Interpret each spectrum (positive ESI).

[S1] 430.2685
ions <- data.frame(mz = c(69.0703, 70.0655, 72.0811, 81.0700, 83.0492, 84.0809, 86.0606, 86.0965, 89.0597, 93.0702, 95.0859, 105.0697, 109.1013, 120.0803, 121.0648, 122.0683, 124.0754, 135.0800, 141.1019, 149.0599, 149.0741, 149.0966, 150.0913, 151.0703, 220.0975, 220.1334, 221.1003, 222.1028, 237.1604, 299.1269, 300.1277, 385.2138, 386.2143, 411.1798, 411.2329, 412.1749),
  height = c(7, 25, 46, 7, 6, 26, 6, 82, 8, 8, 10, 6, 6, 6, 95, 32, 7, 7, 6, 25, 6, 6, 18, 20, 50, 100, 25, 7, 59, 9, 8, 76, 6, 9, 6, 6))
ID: Fragments with one fitting formula: 149.0966 C10H13O+, 120.0803 C8H10N+, 109.1013 C8H13+, 105.0697 C8H9+, 95.0859 C7H11+, 93.0702 C7H9+, 89.0597 C4H9O2+, 86.0965 C5H12N+, 86.0606 C4H8NO+, 84.0809 C5H10N+, 81.0700 C6H9+, 72.0811 C4H10N+, 70.0655 C4H8N+, 69.0703 C5H9+. Possible markers: 86.0965 (leucine or isoleucine immonium), 84.0809 (lysine or pipecolate immonium), 70.0655 (proline immonium). RT 3.5 min.

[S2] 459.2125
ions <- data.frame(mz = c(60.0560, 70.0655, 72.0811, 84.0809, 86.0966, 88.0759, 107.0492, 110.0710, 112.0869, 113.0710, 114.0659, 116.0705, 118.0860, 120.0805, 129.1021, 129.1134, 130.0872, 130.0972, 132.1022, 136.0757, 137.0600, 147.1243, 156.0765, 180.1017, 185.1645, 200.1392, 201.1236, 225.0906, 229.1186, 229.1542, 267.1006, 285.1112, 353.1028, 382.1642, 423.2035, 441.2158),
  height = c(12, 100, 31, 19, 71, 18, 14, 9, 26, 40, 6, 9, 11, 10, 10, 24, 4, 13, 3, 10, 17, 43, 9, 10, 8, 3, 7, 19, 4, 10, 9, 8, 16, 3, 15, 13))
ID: Fragments with one fitting formula: 156.0765 C6H10N3O2+, 147.1243 C5H15N4O+, 130.0972 C5H12N3O+, 129.1134 C5H13N4+, 120.0805 C8H10N+, 118.0860 C5H12NO2+, 116.0705 C5H10NO2+, 114.0659 C4H8N3O+, 113.0710 C5H9N2O+, 112.0869 C5H10N3+, 110.0710 C5H8N3+, 88.0759 C4H10NO+, 86.0966 C5H12N+, 84.0809 C5H10N+, 72.0811 C4H10N+, 70.0655 C4H8N+. Possible markers: 86.0966 (leucine or isoleucine immonium), 84.0809 (lysine or pipecolate immonium), 70.0655 (proline immonium). RT 2.9 min.

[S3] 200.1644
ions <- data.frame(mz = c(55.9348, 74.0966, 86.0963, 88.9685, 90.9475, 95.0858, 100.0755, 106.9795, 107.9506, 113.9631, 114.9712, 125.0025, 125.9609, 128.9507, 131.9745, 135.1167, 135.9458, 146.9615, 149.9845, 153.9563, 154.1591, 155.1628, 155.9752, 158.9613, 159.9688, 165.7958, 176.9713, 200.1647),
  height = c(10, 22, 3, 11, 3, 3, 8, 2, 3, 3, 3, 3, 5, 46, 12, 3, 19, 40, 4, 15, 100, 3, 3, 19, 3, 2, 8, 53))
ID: Ion formula probably C11H22NO2+. RT 3.2 min.

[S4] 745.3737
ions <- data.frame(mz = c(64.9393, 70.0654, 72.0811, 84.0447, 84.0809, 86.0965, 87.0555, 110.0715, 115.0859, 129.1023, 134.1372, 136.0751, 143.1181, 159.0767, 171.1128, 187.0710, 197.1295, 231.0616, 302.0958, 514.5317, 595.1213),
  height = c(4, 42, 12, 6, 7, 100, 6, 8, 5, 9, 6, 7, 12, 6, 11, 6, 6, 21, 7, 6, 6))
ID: Fragments with one fitting formula: 159.0767 C6H11N2O3+, 143.1181 C7H15N2O+, 115.0859 C5H11N2O+, 87.0555 C3H7N2O+, 86.0965 C5H12N+, 84.0809 C5H10N+, 84.0447 C4H6NO+, 72.0811 C4H10N+, 70.0654 C4H8N+. Possible markers: 86.0965 (leucine or isoleucine immonium), 70.0654 (proline immonium). RT 3.1 min.

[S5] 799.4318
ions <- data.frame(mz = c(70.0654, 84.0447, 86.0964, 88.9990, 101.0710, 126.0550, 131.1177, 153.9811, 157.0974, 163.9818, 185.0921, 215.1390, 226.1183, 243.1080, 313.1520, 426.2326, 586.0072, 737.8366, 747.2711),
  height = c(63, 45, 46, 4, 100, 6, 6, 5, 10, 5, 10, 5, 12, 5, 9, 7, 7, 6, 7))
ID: C34H59N10O12+; most likely C34H58N10O12 as [M+H]+. No structure assigned. (p = 0.89). RT 2.8 min.
Peak assignments: 226.1183 = C10H16N3O3+; 215.1390 = C10H19N2O3+; 185.0921 = C8H13N2O3+; 163.9818 = C3H2NO7+; 157.0974 = C7H13N2O2+; 131.1177 = C6H15N2O+; 126.0550 = C6H8NO2+; 101.0710 = C4H9N2O+; 86.0964 = C5H12N+; 84.0447 = C4H6NO+; 70.0654 = C4H8N+

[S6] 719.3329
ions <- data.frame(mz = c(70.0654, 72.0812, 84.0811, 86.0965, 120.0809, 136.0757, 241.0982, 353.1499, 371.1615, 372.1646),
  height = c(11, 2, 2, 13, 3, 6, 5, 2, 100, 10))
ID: Ion formula probably C35H48N6NaO9+. This ion alone may not settle the call. (p = 0.69). RT 3.4 min.
Peak assignments: 136.0757 = C8H10NO+; 86.0965 = C5H12N+; 70.0654 = C4H8N+

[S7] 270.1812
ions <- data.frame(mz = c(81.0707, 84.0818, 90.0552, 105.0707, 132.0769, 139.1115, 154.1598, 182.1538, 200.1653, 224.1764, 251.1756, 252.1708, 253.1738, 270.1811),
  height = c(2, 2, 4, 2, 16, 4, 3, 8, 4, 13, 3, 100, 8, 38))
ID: Ion formula probably C13H24N3O3+. This scan alone may not settle the call. (p = 0.75). RT 3.0 min.
Peak assignments: 270.1811 = C13H24N3O3+ (precursor); 252.1708 = C13H22N3O2+ (loss of H2O); 224.1764 = C12H22N3O+ (loss of CH2O2); 200.1653 = C11H22NO2+ (loss of C2H2N2O); 182.1538 = C11H20NO+ (loss of C2H4N2O2); 132.0769 = C4H10N3O2+ (loss of C9H14O)

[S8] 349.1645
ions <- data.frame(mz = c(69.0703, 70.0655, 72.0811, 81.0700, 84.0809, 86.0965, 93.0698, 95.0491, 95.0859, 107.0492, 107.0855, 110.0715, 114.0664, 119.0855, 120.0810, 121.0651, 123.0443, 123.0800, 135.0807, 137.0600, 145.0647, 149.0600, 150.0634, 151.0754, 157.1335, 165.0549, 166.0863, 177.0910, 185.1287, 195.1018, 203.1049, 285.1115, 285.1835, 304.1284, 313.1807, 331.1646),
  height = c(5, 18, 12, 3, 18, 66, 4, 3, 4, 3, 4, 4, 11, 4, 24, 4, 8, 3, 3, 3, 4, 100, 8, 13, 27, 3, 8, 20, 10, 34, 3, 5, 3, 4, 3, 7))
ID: Fragments with one fitting formula: 123.0443 C7H7O2+, 120.0810 C8H10N+, 86.0965 C5H12N+, 84.0809 C5H10N+, 72.0811 C4H10N+, 70.0655 C4H8N+. Possible markers: 120.0810 (phenylalanine immonium), 86.0965 (leucine or isoleucine immonium), 84.0809 (lysine or pipecolate immonium). RT 2.9 min.

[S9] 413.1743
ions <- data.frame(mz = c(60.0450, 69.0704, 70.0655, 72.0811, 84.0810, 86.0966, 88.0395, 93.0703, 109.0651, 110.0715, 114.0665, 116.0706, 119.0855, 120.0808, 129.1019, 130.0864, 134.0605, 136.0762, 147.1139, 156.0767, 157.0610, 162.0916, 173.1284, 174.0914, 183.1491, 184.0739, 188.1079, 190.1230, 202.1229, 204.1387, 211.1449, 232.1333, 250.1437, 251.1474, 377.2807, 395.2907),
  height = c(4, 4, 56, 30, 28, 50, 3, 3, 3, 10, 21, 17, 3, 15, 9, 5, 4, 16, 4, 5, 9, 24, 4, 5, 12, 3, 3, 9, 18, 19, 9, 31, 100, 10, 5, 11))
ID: Fragments with one fitting formula: 157.0610 C6H9N2O3+, 136.0762 C8H10NO+, 130.0864 C6H12NO2+, 120.0808 C8H10N+, 116.0706 C5H10NO2+, 86.0966 C5H12N+, 84.0810 C5H10N+, 72.0811 C4H10N+, 70.0655 C4H8N+. Possible markers: 136.0762 (tyrosine immonium), 120.0808 (phenylalanine immonium), 84.0810 (lysine or pipecolate immonium). Formula candidates: C19H29N2O6S+, score 0.20; C22H26ClN4O2+, score 0.13. RT 2.7 min.

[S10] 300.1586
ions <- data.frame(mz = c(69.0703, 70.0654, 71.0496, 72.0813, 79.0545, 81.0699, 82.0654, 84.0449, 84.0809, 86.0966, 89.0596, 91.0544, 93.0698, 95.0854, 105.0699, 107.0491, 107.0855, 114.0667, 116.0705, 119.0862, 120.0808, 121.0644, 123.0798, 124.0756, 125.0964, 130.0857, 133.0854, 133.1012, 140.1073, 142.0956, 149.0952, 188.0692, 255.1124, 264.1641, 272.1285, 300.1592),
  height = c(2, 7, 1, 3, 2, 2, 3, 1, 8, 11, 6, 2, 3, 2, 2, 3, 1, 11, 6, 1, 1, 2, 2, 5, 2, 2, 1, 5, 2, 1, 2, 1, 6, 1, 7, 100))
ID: Ion formula probably C18H22NO3+. This scan alone may not settle the call. (p = 0.82). RT 2.9 min.
Peak assignments: 300.1592 = C18H22NO3+ (precursor); 272.1285 = C16H18NO3+ (loss of C2H4); 140.1073 = C8H14NO+ (loss of C10H8O2); 133.1012 = C10H13+ (loss of C8H9NO3); 130.0857 = C6H12NO2+ (loss of C12H10O); 125.0964 = C8H13O+ (loss of C10H9NO2); 124.0756 = C7H10NO+ (loss of C11H12O2); 123.0798 = C8H11O+ (loss of C10H11NO2); 121.0644 = C8H9O+ (loss of C10H13NO2); 120.0808 = C8H10N+ (loss of C10H12O3); 119.0862 = C9H11+ (loss of C9H11NO3); 116.0705 = C5H10NO2+ (loss of C13H12O); 107.0855 = C8H11+ (loss of C10H11NO3); 107.0491 = C7H7O+ (loss of C11H15NO2); 105.0699 = C8H9+ (loss of C10H13NO3); 95.0854 = C7H11+; 93.0698 = C7H9+; 91.0544 = C7H7+; 86.0966 = C5H12N+; 84.0809 = C5H10N+; 84.0449 = C4H6NO+; 82.0654 = C5H8N+; 81.0699 = C6H9+; 79.0545 = C6H7+; 72.0813 = C4H10N+; 71.0496 = C4H7O+; 70.0654 = C4H8N+; 69.0703 = C5H9+

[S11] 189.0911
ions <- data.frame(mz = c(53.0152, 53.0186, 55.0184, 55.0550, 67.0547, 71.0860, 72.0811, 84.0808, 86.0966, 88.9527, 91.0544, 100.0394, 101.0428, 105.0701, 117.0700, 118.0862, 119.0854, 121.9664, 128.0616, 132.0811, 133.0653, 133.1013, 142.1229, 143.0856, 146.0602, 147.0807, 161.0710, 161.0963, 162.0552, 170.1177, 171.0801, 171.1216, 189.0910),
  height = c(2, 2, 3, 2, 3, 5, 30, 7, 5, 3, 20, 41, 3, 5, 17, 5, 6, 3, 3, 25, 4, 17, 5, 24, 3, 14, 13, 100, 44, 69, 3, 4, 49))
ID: Composition C12H13O2+; not identified further. RT 2.7 min.

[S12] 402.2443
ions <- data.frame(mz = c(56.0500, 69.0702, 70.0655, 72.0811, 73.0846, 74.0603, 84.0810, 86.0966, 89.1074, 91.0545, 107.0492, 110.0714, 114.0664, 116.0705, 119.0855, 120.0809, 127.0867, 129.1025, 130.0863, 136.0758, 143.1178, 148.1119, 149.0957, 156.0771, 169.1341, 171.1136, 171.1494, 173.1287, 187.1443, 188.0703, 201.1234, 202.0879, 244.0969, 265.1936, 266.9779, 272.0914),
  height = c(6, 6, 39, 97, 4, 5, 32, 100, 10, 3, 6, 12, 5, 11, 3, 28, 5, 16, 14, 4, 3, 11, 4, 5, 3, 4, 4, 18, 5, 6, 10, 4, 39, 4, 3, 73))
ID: Fragments with one fitting formula: 148.1119 C10H14N+, 129.1025 C6H13N2O+, 120.0809 C8H10N+, 116.0705 C5H10NO2+, 89.1074 C4H13N2+, 86.0966 C5H12N+, 84.0810 C5H10N+, 72.0811 C4H10N+, 70.0655 C4H8N+, 69.0702 C5H9+, 56.0500 C3H6N+. Possible markers: 120.0809 (phenylalanine immonium), 86.0966 (leucine or isoleucine immonium), 84.0810 (lysine or pipecolate immonium). RT 2.9 min.

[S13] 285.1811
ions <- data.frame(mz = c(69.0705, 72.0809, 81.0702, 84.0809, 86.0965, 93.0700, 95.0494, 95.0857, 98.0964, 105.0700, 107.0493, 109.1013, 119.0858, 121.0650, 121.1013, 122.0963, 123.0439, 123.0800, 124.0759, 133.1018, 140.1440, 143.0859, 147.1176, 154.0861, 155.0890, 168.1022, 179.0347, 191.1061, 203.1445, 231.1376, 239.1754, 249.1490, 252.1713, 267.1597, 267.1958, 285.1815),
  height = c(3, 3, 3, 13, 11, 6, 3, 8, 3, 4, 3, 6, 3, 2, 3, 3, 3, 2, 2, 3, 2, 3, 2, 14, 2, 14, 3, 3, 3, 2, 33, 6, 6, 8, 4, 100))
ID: Ion formula probably C14H25N2O4+. (p = 0.51). RT 3.0 min.
Peak assignments: 285.1815 = C14H25N2O4+ (precursor); 239.1754 = C13H23N2O2+ (loss of CH2O2); 191.1061 = C12H15O2+ (loss of C2H10N2O2); 168.1022 = C9H14NO2+ (loss of C5H11NO2); 154.0861 = C8H12NO2+ (loss of C6H13NO2); 147.1176 = C11H15+ (loss of C3H10N2O4); 143.0859 = C11H11+ (loss of C3H14N2O4); 140.1440 = C9H18N+ (loss of C5H7NO4); 133.1018 = C10H13+ (loss of C4H12N2O4); 124.0759 = C7H10NO+ (loss of C7H15NO3); 123.0800 = C8H11O+ (loss of C6H14N2O3); 123.0439 = C7H7O2+ (loss of C7H18N2O2); 122.0963 = C8H12N+ (loss of C6H13NO4); 121.1013 = C9H13+ (loss of C5H12N2O4); 121.0650 = C8H9O+ (loss of C6H16N2O3); 119.0858 = C9H11+ (loss of C5H14N2O4); 109.1013 = C8H13+ (loss of C6H12N2O4); 107.0493 = C7H7O+ (loss of C7H18N2O3); 105.0700 = C8H9+ (loss of C6H16N2O4); 98.0964 = C6H12N+ (loss of C8H13NO4); 95.0857 = C7H11+ (loss of C7H14N2O4); 95.0494 = C6H7O+ (loss of C8H18N2O3); 93.0700 = C7H9+ (loss of C7H16N2O4); 86.0965 = C5H12N+ (loss of C9H13NO4); 84.0809 = C5H10N+; 81.0702 = C6H9+; 72.0809 = C4H10N+; 69.0705 = C5H9+

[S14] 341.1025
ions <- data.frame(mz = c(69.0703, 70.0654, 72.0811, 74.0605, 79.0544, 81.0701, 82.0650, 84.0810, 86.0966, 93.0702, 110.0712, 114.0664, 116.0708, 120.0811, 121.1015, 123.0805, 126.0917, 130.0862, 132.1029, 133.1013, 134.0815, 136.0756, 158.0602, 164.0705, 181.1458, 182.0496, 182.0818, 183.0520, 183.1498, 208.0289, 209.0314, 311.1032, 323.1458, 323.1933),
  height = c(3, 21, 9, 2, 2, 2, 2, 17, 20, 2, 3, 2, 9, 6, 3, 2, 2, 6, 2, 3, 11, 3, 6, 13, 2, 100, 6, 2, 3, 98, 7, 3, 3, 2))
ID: Fragments with one fitting formula: 134.0815 C5H12NO3+, 120.0811 C8H10N+, 116.0708 C5H10NO2+, 86.0966 C5H12N+, 84.0810 C5H10N+, 72.0811 C4H10N+, 70.0654 C4H8N+. Possible markers: 86.0966 (leucine or isoleucine immonium), 84.0810 (lysine or pipecolate immonium), 70.0654 (proline immonium). RT 2.9 min.

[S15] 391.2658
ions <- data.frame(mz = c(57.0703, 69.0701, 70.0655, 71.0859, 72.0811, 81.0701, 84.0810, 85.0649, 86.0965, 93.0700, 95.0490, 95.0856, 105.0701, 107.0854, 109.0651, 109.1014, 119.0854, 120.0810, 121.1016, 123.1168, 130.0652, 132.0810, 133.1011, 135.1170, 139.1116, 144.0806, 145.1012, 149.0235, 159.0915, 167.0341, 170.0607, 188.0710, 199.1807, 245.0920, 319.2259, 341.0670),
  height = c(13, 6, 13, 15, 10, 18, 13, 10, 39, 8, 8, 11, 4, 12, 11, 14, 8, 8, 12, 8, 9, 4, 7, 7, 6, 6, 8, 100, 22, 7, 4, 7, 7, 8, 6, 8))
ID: Fragments with one fitting formula: 159.0915 C10H11N2+, 145.1012 C11H13+, 144.0806 C10H10N+, 135.1170 C10H15+, 133.1011 C10H13+, 130.0652 C9H8N+, 123.1168 C9H15+, 121.1016 C9H13+, 120.0810 C8H10N+, 119.0854 C9H11+, 109.1014 C8H13+, 109.0651 C7H9O+, 107.0854 C8H11+, 95.0856 C7H11+, 93.0700 C7H9+, 86.0965 C5H12N+, 85.0649 C5H9O+, 84.0810 C5H10N+, 81.0701 C6H9+, 72.0811 C4H10N+, 71.0859 C5H11+, 70.0655 C4H8N+, 69.0701 C5H9+, 57.0703 C4H9+. Possible markers: 159.0915 (tryptophan immonium), 86.0965 (leucine or isoleucine immonium). RT 3.3 min.

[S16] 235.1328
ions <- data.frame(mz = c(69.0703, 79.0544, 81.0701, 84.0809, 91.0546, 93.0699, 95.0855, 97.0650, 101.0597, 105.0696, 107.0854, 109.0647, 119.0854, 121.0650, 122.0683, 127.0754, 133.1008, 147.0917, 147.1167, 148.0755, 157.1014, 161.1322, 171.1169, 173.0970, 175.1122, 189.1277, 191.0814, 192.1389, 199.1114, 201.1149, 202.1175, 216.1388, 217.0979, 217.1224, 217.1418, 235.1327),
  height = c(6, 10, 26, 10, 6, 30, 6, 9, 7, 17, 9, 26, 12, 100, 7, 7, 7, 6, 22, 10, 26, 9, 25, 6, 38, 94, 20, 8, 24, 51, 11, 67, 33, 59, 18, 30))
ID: Neutral losses: H2O to 217.1224, CH2O2 to 189.1277, C2H4O2 to 175.1122, CH2O2 + H2O to 171.1169. Fragments with one fitting formula: 171.1169 C13H15+, 161.1322 C12H17+, 157.1014 C12H13+, 147.1167 C11H15+, 133.1008 C10H13+, 121.0650 C8H9O+, 119.0854 C9H11+, 107.0854 C8H11+, 105.0696 C8H9+, 97.0650 C6H9O+, 95.0855 C7H11+, 93.0699 C7H9+, 91.0546 C7H7+, 84.0809 C5H10N+, 81.0701 C6H9+, 79.0544 C6H7+, 69.0703 C5H9+. RT 3.2 min.
